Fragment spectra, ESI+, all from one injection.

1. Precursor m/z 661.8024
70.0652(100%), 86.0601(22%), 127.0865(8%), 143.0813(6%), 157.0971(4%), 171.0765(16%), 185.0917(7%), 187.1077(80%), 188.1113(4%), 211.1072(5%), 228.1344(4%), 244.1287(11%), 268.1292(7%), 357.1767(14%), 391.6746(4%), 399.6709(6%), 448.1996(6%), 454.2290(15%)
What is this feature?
Fragments with one fitting formula: 171.0765 C7H11N2O3+, 143.0813 C6H11N2O2+, 127.0865 C6H11N2O+, 86.0601 C4H8NO+, 70.0652 C4H8N+. Energy setting: 40.

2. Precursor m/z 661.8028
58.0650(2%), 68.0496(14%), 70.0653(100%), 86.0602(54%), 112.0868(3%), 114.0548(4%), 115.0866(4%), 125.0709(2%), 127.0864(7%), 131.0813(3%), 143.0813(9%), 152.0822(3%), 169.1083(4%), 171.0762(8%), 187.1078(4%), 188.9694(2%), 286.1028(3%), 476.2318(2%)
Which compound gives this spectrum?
Fragments with one fitting formula: 171.0762 C7H11N2O3+, 143.0813 C6H11N2O2+, 127.0864 C6H11N2O+, 86.0602 C4H8NO+, 70.0653 C4H8N+, 68.0496 C4H6N+. Energy setting: 80.

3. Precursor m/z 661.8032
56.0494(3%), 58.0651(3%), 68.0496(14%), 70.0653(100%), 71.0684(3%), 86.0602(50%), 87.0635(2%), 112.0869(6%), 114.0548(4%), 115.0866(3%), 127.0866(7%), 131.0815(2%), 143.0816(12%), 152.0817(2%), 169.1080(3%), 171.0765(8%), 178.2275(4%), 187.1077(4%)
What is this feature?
Fragments with one fitting formula: 171.0765 C7H11N2O3+, 143.0816 C6H11N2O2+, 127.0866 C6H11N2O+, 112.0869 C5H10N3+, 86.0602 C4H8NO+, 70.0653 C4H8N+, 68.0496 C4H6N+. Energy setting: 80.

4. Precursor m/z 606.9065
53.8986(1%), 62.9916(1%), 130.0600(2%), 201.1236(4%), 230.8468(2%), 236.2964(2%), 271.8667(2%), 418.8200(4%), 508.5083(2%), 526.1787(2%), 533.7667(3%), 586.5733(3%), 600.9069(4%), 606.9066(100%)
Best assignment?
Likely inorganic or metal-containing ion. Estimated probability 0.65. Energy setting: 10.

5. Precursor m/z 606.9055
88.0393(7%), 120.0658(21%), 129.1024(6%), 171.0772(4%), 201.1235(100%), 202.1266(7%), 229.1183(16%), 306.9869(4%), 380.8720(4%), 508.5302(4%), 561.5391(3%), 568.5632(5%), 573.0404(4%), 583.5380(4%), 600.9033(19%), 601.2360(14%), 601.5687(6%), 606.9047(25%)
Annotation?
Fragments with one fitting formula: 129.1024 C6H13N2O+, 120.0658 C4H10NO3+, 88.0393 C3H6NO2+. Energy setting: 20.

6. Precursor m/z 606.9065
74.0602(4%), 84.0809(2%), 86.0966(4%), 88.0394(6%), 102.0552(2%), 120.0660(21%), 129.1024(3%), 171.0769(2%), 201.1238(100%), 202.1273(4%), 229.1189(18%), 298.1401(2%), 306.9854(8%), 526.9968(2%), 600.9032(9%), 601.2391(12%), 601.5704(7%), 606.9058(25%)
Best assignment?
Fragments with one fitting formula: 120.0660 C4H10NO3+, 88.0394 C3H6NO2+. Energy setting: 20.

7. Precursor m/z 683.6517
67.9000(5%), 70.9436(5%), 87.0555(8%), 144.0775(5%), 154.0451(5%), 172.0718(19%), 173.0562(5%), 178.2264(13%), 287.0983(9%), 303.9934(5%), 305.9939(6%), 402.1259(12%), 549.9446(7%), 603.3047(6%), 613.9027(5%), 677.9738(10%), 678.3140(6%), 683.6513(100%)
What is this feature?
Fragments with one fitting formula: 173.0562 C6H9N2O4+, 172.0718 C6H10N3O3+, 87.0555 C3H7N2O+. Energy setting: 20.

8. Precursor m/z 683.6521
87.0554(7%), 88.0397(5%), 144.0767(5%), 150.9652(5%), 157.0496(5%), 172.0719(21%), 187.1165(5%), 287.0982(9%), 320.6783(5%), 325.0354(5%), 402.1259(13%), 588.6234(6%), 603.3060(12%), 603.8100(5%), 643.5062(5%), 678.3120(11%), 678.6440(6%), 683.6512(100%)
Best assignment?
Fragments with one fitting formula: 172.0719 C6H10N3O3+, 157.0496 C7H9O4+, 144.0767 C5H10N3O2+, 88.0397 C3H6NO2+, 87.0554 C3H7N2O+. Energy setting: 20.

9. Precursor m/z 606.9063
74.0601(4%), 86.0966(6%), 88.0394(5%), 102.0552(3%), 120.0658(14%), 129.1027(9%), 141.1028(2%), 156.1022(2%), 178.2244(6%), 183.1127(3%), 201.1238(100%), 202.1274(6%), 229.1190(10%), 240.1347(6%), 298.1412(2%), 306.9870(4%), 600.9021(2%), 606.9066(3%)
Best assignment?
Fragments with one fitting formula: 129.1027 C6H13N2O+, 120.0658 C4H10NO3+, 88.0394 C3H6NO2+, 86.0966 C5H12N+. Energy setting: 25.

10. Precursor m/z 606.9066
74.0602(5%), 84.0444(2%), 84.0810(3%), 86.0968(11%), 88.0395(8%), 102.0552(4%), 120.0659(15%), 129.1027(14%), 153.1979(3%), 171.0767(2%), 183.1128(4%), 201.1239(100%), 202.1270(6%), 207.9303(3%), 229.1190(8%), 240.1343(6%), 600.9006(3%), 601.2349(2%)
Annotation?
Fragments with one fitting formula: 129.1027 C6H13N2O+, 120.0659 C4H10NO3+, 88.0395 C3H6NO2+, 86.0968 C5H12N+, 74.0602 C3H8NO+. Energy setting: 25.

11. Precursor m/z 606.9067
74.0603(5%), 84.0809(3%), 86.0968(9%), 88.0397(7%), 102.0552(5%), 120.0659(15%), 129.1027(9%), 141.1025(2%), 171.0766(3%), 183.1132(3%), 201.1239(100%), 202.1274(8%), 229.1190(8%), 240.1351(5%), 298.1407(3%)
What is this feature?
Fragments with one fitting formula: 129.1027 C6H13N2O+, 120.0659 C4H10NO3+, 88.0397 C3H6NO2+, 86.0968 C5H12N+, 74.0603 C3H8NO+. Energy setting: 25.

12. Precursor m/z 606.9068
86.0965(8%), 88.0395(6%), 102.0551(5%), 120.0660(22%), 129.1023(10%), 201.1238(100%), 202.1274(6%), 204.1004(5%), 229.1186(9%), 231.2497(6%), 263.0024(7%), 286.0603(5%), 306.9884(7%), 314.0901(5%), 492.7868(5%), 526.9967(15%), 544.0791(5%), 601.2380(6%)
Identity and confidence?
Fragments with one fitting formula: 129.1023 C6H13N2O+, 120.0660 C4H10NO3+, 88.0395 C3H6NO2+, 86.0965 C5H12N+. Energy setting: 25.

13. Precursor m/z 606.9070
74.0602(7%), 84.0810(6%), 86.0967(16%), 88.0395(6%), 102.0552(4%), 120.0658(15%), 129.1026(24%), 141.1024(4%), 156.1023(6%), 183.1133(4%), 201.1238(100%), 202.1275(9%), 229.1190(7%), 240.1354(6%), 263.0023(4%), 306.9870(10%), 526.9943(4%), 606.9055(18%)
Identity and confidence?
Fragments with one fitting formula: 156.1023 C8H14NO2+, 129.1026 C6H13N2O+, 120.0658 C4H10NO3+, 88.0395 C3H6NO2+, 86.0967 C5H12N+, 84.0810 C5H10N+, 74.0602 C3H8NO+. Energy setting: 25.

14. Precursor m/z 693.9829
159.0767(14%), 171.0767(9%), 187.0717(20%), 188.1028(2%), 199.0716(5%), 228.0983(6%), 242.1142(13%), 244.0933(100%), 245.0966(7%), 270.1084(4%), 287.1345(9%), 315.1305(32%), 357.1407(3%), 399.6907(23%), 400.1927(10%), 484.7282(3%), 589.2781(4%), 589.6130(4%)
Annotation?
Fragments with one fitting formula: 171.0767 C7H11N2O3+, 159.0767 C6H11N2O3+. Energy setting: 25.

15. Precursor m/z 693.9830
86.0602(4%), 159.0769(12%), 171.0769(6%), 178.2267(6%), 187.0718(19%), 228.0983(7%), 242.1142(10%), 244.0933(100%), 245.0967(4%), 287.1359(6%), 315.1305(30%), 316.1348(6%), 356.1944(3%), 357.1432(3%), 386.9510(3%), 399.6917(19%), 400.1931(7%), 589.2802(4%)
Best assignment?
Fragments with one fitting formula: 171.0769 C7H11N2O3+, 159.0769 C6H11N2O3+. Energy setting: 25.

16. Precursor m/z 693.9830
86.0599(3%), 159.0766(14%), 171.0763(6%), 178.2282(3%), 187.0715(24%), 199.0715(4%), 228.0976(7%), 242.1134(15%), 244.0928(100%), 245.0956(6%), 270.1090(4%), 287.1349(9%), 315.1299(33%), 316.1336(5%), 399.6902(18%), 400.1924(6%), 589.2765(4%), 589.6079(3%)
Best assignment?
Fragments with one fitting formula: 171.0763 C7H11N2O3+, 159.0766 C6H11N2O3+. Energy setting: 25.

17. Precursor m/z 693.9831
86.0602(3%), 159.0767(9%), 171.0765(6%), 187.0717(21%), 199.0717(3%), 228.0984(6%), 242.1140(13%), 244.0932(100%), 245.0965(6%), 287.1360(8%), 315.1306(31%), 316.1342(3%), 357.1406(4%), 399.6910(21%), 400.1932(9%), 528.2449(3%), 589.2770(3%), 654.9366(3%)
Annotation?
Fragments with one fitting formula: 171.0765 C7H11N2O3+, 159.0767 C6H11N2O3+. Energy setting: 25.

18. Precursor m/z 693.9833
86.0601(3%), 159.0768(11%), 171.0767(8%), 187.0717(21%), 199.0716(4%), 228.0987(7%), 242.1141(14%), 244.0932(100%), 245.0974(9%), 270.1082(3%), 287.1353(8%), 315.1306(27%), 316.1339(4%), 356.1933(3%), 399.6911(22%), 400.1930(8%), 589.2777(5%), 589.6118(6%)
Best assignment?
Fragments with one fitting formula: 171.0767 C7H11N2O3+, 159.0768 C6H11N2O3+. Energy setting: 25.

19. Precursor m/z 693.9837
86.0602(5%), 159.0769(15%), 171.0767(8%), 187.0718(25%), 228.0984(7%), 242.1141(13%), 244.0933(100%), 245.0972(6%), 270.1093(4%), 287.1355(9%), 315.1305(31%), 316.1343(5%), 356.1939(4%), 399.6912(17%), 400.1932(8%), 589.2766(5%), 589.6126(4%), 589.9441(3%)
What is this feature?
Fragments with one fitting formula: 171.0767 C7H11N2O3+, 159.0769 C6H11N2O3+. Energy setting: 25.

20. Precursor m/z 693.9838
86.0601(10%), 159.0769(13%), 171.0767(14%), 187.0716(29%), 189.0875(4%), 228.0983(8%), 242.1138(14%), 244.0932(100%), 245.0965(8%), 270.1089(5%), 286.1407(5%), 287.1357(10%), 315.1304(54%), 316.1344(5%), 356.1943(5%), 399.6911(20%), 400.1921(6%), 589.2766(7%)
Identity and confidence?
Fragments with one fitting formula: 171.0767 C7H11N2O3+, 159.0769 C6H11N2O3+, 86.0601 C4H8NO+. Energy setting: 25.

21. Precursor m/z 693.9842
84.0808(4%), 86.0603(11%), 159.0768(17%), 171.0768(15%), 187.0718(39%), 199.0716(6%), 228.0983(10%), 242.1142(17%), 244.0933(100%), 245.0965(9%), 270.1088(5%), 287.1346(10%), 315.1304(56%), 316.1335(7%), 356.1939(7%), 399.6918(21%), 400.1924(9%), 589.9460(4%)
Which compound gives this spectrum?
Fragments with one fitting formula: 171.0768 C7H11N2O3+, 159.0768 C6H11N2O3+, 86.0603 C4H8NO+. Energy setting: 25.

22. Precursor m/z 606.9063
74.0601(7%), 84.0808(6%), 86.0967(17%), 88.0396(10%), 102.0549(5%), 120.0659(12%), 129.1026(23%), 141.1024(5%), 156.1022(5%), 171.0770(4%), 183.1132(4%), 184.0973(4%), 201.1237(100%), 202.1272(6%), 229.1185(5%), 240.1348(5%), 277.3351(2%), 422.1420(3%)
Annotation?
Fragments with one fitting formula: 156.1022 C8H14NO2+, 129.1026 C6H13N2O+, 120.0659 C4H10NO3+, 88.0396 C3H6NO2+, 86.0967 C5H12N+, 84.0808 C5H10N+, 74.0601 C3H8NO+. Energy setting: 30.

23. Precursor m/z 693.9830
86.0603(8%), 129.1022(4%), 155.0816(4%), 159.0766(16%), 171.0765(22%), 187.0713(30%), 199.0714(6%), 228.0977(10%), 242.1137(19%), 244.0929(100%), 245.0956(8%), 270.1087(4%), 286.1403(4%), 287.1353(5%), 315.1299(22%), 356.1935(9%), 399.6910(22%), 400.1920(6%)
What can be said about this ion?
Fragments with one fitting formula: 171.0765 C7H11N2O3+, 159.0766 C6H11N2O3+, 86.0603 C4H8NO+. Energy setting: 30.

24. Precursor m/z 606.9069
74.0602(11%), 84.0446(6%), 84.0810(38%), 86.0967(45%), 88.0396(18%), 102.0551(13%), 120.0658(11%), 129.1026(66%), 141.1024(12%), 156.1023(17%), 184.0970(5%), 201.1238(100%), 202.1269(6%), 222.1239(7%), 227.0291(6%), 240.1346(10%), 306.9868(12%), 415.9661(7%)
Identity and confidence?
Fragments with one fitting formula: 156.1023 C8H14NO2+, 141.1024 C7H13N2O+, 129.1026 C6H13N2O+, 120.0658 C4H10NO3+, 102.0551 C4H8NO2+, 88.0396 C3H6NO2+, 86.0967 C5H12N+, 84.0810 C5H10N+, 84.0446 C4H6NO+, 74.0602 C3H8NO+. Energy setting: 40.

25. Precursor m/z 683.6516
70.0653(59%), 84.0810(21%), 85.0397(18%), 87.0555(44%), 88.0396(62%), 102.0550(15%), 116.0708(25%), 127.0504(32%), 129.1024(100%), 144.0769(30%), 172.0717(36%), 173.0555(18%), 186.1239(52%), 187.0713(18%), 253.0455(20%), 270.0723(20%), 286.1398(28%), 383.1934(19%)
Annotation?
Fragments with one fitting formula: 173.0555 C6H9N2O4+, 172.0717 C6H10N3O3+, 144.0769 C5H10N3O2+, 129.1024 C6H13N2O+, 127.0504 C5H7N2O2+, 116.0708 C5H10NO2+, 102.0550 C4H8NO2+, 88.0396 C3H6NO2+, 87.0555 C3H7N2O+, 85.0397 C3H5N2O+, 84.0810 C5H10N+, 70.0653 C4H8N+. Energy setting: 40.

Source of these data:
Study organism: Homo sapiens
Study: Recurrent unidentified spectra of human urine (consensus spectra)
